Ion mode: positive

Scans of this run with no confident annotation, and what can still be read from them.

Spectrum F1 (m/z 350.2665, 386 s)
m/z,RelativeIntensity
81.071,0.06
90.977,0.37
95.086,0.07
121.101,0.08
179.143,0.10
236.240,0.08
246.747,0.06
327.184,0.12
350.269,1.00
Low-mass fragments fit 121.101 C9H13+, 95.086 C7H11+, 81.071 C6H9+. Formula: undetermined. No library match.

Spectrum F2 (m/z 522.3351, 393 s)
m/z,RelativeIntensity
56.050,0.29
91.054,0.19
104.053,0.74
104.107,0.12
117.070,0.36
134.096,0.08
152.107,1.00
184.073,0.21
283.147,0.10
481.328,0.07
Low-mass fragments fit 152.107 C9H14NO+, 117.070 C9H9+, 56.050 C3H6N+. Ranked ion formulas (unconfirmed): C28H48N3O4S+ (score 0.12, explains 85%). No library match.

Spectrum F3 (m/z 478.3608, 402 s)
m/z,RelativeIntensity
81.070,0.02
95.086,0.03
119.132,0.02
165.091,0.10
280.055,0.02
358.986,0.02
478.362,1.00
Low-mass fragments fit 95.086 C7H11+, 81.070 C6H9+. Formula: undetermined. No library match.

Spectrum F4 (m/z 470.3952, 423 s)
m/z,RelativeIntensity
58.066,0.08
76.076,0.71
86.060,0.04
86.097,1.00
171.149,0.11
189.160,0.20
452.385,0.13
Precursor loses H2O to 452.385. Ion formula probably C26H52N3O4+.

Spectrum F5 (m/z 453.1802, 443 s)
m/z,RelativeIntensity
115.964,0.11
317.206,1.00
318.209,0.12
Ion formula probably C19H35O8P2+. Another ion of the same compound would help confirm this.

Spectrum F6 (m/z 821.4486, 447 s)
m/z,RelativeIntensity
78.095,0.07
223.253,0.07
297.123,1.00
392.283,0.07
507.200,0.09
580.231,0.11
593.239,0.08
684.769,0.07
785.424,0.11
C48H61N4O8+; most likely C48H60N4O8 as [M+H]+. No structure assigned.

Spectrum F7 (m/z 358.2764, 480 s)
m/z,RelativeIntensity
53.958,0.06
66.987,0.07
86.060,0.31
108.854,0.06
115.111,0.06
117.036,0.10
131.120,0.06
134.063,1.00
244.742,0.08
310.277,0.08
Ion formula probably C20H40NO2S+.
